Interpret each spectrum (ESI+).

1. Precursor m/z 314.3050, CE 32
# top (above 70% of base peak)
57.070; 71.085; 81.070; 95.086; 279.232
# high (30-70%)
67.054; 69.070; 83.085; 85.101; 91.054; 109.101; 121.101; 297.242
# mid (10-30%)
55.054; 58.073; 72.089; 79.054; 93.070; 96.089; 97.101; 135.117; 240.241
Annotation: Best ion formula, uncertain: C19H40NO2+. Estimated probability 0.78. The spectrum may be mixed. Observed at 0.2 min.
Peak formulas, by exact mass: m/z 55.054 C4H7+ | m/z 57.070 C4H9+ | m/z 67.054 C5H7+ | m/z 69.070 C5H9+ | m/z 71.085 C5H11+ | m/z 79.054 C6H7+ | m/z 81.070 C6H9+ | m/z 83.085 C6H11+ | m/z 85.101 C6H13+ | m/z 91.054 C7H7+ | m/z 93.070 C7H9+ | m/z 95.086 C7H11+ | m/z 97.101 C7H13+ | m/z 109.101 C8H13+ | m/z 135.117 C10H15+

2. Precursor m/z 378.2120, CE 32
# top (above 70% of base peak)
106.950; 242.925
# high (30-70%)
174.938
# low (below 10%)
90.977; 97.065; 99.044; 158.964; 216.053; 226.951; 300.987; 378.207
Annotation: Composition C17H32NO8+; not identified further. A better scan would help confirm this. Much of the strong signal is not assigned to this ion. The spectrum may be mixed. Observed at 1.3 min.

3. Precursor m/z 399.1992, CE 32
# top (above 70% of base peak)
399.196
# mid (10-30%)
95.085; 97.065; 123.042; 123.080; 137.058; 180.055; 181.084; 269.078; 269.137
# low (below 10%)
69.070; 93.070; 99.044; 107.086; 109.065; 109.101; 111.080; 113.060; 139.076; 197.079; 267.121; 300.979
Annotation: C18H32NaO8+; most likely C18H32O8 as [M+Na]+. No structure assigned. Estimated probability 0.71. The spectrum may be mixed. Observed at 0.9 min.
Peak formulas, by exact mass: m/z 69.070 C5H9+ | m/z 93.070 C7H9+ | m/z 95.085 C7H11+ | m/z 97.065 C6H9O+ | m/z 99.044 C5H7O2+ | m/z 107.086 C8H11+ | m/z 109.065 C7H9O+ | m/z 109.101 C8H13+ | m/z 111.080 C7H11O+ | m/z 113.060 C6H9O2+ | m/z 123.042 C5H8NaO2+ | m/z 137.058 C6H10NaO2+ | m/z 139.076 C8H11O2+ | m/z 181.084 C8H14NaO3+ | m/z 197.079 C8H14NaO4+ | m/z 267.121 C12H20NaO5+ | m/z 399.196 C18H32NaO8+ precursor

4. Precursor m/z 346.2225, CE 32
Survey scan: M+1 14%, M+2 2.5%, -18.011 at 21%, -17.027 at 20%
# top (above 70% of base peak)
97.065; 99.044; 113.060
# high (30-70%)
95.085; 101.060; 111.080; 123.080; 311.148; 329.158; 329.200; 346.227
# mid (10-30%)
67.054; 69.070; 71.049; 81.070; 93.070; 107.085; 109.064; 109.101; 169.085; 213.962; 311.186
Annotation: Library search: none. Formula candidates: C17H32NO6+ (82% of fragment height). If C17H32NO6+: main product ions: 311.186 C17H27O5+, 169.085 C9H13O3+, 113.060 C6H9O2+, 111.080 C7H11O+, 109.101 C8H13+, 109.064 C7H9O+, 107.085 C8H11+, 101.060 C5H9O2+, 99.044 C5H7O2+, 97.065 C6H9O+, 95.085 C7H11+, 93.070 C7H9+, 81.070 C6H9+, 71.049 C4H7O+, 69.070 C5H9+, 67.054 C5H7+. Mass differences fit H2O + NH3 to 311.186. Observed at 0.6 min.

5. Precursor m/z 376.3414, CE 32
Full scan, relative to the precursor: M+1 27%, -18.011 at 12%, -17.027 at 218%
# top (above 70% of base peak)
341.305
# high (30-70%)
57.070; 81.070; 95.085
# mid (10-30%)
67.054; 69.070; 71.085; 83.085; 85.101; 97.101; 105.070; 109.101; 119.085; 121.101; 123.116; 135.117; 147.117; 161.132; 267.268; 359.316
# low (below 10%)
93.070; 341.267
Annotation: Probably MG 18:0, C21H42O4, as [M+NH4]+. Estimated probability 0.80. Observed at 0.4 min.
Peak formulas, by exact mass: m/z 57.070 C4H9+ | m/z 67.054 C5H7+ | m/z 69.070 C5H9+ | m/z 71.085 C5H11+ | m/z 81.070 C6H9+ | m/z 83.085 C6H11+ | m/z 85.101 C6H13+ | m/z 93.070 C7H9+ | m/z 95.085 C7H11+ | m/z 97.101 C7H13+ | m/z 105.070 C8H9+ | m/z 109.101 C8H13+ | m/z 119.085 C9H11+ | m/z 135.117 C10H15+ | m/z 147.117 C11H15+ | m/z 161.132 C12H17+ | m/z 267.268 C18H35O+ | m/z 341.305 C21H41O3+ (loss of H2O + NH3) | m/z 359.316 C21H43O4+ (loss of NH3)

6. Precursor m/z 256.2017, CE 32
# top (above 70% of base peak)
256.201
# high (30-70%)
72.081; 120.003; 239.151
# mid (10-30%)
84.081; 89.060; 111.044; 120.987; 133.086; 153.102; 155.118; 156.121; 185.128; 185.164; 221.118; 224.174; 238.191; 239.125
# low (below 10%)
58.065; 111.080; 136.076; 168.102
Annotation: Best ion formula, uncertain: C13H26N3O2+. Another ion of the same compound would help confirm this. Estimated probability 0.59. The spectrum may be mixed. Observed at 1.3 min.
Peak formulas, by exact mass: m/z 58.065 C3H8N+ | m/z 72.081 C4H10N+ | m/z 84.081 C5H10N+ | m/z 111.044 C6H7O2+ | m/z 111.080 C7H11O+ | m/z 136.076 C8H10NO+ | m/z 153.102 C8H13N2O+ | m/z 155.118 C8H15N2O+ | m/z 168.102 C9H14NO2+ (loss of C4H12N2) | m/z 185.128 C9H17N2O2+ (loss of C4H9N) | m/z 185.164 C10H21N2O+ (loss of C3H5NO) | m/z 238.191 C13H24N3O+ (loss of H2O) | m/z 256.201 C13H26N3O2+ precursor

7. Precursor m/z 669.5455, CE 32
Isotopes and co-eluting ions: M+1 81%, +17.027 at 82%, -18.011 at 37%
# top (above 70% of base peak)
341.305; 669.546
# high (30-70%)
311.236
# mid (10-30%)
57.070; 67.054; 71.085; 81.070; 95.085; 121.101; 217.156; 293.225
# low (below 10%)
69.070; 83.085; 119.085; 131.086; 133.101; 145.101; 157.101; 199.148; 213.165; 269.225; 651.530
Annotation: C43H73O5+; most likely C43H72O5 as [M+H]+. No structure assigned. Likely class: Glycerolipids. Estimated probability 0.81. Observed at 0.4 min.
Peak formulas, by exact mass: m/z 57.070 C4H9+ | m/z 67.054 C5H7+ | m/z 69.070 C5H9+ | m/z 71.085 C5H11+ | m/z 81.070 C6H9+ | m/z 83.085 C6H11+ | m/z 95.085 C7H11+ | m/z 119.085 C9H11+ | m/z 131.086 C10H11+ | m/z 133.101 C10H13+ | m/z 145.101 C11H13+ | m/z 157.101 C12H13+ | m/z 199.148 C15H19+ | m/z 269.225 C20H29+ | m/z 293.225 C22H29+ | m/z 311.236 C22H31O+ | m/z 341.305 C21H41O3+ | m/z 651.530 C43H71O4+ (loss of H2O) | m/z 669.546 C43H73O5+ precursor

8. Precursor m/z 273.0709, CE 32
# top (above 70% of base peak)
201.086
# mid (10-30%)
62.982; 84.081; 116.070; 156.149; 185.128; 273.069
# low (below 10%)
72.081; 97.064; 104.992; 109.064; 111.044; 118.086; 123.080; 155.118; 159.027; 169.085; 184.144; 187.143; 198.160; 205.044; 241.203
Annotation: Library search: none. Formula candidates: C10H13N2O7+ (52% of fragment height). Low-mass fragments fit 116.070 C5H10NO2+, 84.081 C5H10N+. The spectrum may be mixed. Observed at 1.3 min.

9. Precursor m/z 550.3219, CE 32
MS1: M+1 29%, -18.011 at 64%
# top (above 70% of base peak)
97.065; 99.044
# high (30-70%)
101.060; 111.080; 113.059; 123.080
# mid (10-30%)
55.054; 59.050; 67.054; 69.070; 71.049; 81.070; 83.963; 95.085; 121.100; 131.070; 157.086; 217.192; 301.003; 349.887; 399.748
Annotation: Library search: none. No formula scored well. Low-mass fragments fit 157.086 C8H13O3+, 99.044 C5H7O2+, 97.065 C6H9O+, 95.085 C7H11+, 81.070 C6H9+, 69.070 C5H9+, 67.054 C5H7+, 59.050 C3H7O+, 55.054 C4H7+. Observed at 0.9 min.

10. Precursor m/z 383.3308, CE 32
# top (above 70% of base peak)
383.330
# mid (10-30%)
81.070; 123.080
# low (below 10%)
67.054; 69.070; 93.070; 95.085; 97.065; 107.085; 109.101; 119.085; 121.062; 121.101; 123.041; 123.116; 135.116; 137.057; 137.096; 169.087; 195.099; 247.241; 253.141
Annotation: Best ion formula, uncertain: C27H43O+. Estimated probability 0.84. The spectrum may be mixed. Observed at 0.7 min.
Peak formulas, by exact mass: m/z 67.054 C5H7+ | m/z 69.070 C5H9+ | m/z 81.070 C6H9+ | m/z 93.070 C7H9+ | m/z 95.085 C7H11+ | m/z 97.065 C6H9O+ | m/z 107.085 C8H11+ | m/z 109.101 C8H13+ | m/z 119.085 C9H11+ | m/z 135.116 C10H15+ | m/z 137.096 C9H13O+ | m/z 247.241 C18H31+ | m/z 383.330 C27H43O+ precursor
Structure candidates, most likely first: alfacalcidol, C=C1C(=CC=C2CCCC3(C)C2CCC3C(C)CCCC(C)C)CC(O)CC1O as [M+H-H2O]+, p=0.10 | 7alpha,25-dihydroxycholesterol, CC(CCCC(C)(C)O)C1CCC2C3C(O)C=C4CC(O)CCC4(C)C3CCC12C as [M+H-2H2O]+, p=0.07 | Cholest-4,6-Dien-3-One, CC(C)CCCC(C)C1CCC2C3C=CC4=CC(=O)CCC4(C)C3CCC12C as [M+H]+, p=0.06 | CC(C)CCCC(C)C1CCC2C3C=CC4=CC(O)=CCC4(C)C3CCC12C as [M+H]+, p=0.05 | other, p=0.72

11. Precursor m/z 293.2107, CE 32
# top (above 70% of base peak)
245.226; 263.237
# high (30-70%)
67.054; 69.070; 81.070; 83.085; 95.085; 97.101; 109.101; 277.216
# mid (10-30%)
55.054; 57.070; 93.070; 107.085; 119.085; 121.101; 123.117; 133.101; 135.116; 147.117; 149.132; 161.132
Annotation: Composition C18H29O3+; not identified further. Estimated probability 0.95. The spectrum may be mixed. Observed at 0.4 min.
Peak formulas, by exact mass: m/z 55.054 C4H7+ | m/z 57.070 C4H9+ | m/z 67.054 C5H7+ | m/z 69.070 C5H9+ | m/z 81.070 C6H9+ | m/z 83.085 C6H11+ | m/z 93.070 C7H9+ | m/z 95.085 C7H11+ | m/z 97.101 C7H13+ | m/z 107.085 C8H11+ | m/z 109.101 C8H13+ | m/z 119.085 C9H11+ | m/z 133.101 C10H13+ | m/z 135.116 C10H15+ | m/z 147.117 C11H15+ | m/z 149.132 C11H17+ | m/z 161.132 C12H17+

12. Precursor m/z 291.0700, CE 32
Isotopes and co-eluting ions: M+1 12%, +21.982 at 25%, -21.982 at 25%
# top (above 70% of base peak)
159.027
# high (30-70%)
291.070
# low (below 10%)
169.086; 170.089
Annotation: [M+Na]+ of C10H12N4O5, probably Inosine, O=c1nc[nH]c2c1ncn2C1OC(CO)C(O)C1O. Likely class: Purine nucleosides. Estimated probability 0.74. Observed at 1.3 min.
Peak formulas, by exact mass: m/z 159.027 C5H4N4NaO+ | m/z 291.070 C10H12N4NaO5+ precursor
Structure candidates for C10H12N4O5 [M+Na]+, most likely first: Inosine, O=c1nc[nH]c2c1ncn2C1OC(CO)C(O)C1O, p=0.74 | Allopurinol riboside, OCC1OC(n2ncc3c(O)ncnc32)C(O)C1O, p=0.06 | other, p=0.20

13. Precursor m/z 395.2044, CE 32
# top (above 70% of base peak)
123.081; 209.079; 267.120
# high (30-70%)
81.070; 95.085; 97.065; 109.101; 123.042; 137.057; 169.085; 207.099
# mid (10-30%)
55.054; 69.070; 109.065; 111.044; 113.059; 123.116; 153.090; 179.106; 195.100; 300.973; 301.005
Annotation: C19H32NaO7+; most likely C19H32O7 as [M+Na]+. No structure assigned. Estimated probability 0.77. The spectrum may be mixed. Observed at 0.7 min.
Peak formulas, by exact mass: m/z 55.054 C4H7+ | m/z 69.070 C5H9+ | m/z 81.070 C6H9+ | m/z 95.085 C7H11+ | m/z 97.065 C6H9O+ | m/z 109.065 C7H9O+ | m/z 109.101 C8H13+ | m/z 111.044 C6H7O2+ | m/z 113.059 C6H9O2+ | m/z 123.042 C5H8NaO2+ | m/z 137.057 C6H10NaO2+ | m/z 153.090 C9H13O2+ | m/z 169.085 C9H13O3+ | m/z 179.106 C11H15O2+ | m/z 207.099 C10H16NaO3+ | m/z 209.079 C9H14NaO4+

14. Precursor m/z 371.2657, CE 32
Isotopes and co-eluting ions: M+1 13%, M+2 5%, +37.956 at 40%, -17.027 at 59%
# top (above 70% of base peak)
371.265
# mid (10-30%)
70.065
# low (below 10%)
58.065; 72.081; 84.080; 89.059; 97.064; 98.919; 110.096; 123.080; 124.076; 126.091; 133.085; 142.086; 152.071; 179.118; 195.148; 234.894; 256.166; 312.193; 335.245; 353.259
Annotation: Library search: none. Formula candidates: C18H35N4O4+ (86% of fragment height). Mass differences fit 2 H2O to 335.245, C3H9N to 312.193. Low-mass fragments fit 152.071 C8H10NO2+, 110.096 C7H12N+, 89.059 C4H9O2+, 84.080 C5H10N+, 72.081 C4H10N+, 70.065 C4H8N+, 58.065 C3H8N+. Observed at 1.3 min.

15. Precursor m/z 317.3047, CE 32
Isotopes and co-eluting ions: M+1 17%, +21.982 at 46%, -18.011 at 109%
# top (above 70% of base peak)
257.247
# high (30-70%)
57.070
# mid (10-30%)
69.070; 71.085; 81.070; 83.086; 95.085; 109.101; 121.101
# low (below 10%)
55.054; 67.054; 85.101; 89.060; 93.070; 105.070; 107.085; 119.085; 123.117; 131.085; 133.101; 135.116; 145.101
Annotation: Best ion formula, uncertain: C19H41O3+. This spectrum alone may not be enough to confirm it. Estimated probability 0.71. Observed at 0.4 min.
Peak formulas, by exact mass: m/z 55.054 C4H7+ | m/z 57.070 C4H9+ | m/z 67.054 C5H7+ | m/z 69.070 C5H9+ | m/z 71.085 C5H11+ | m/z 81.070 C6H9+ | m/z 83.086 C6H11+ | m/z 85.101 C6H13+ | m/z 93.070 C7H9+ | m/z 95.085 C7H11+ | m/z 107.085 C8H11+ | m/z 109.101 C8H13+ | m/z 135.116 C10H15+ | m/z 257.247 C16H33O2+ (loss of C3H8O)

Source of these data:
Organism: Mus musculus
Instrument: Thermo Q Exactive HF hybrid Orbitrap
Medium: standard chow diet
Material: liver
Study: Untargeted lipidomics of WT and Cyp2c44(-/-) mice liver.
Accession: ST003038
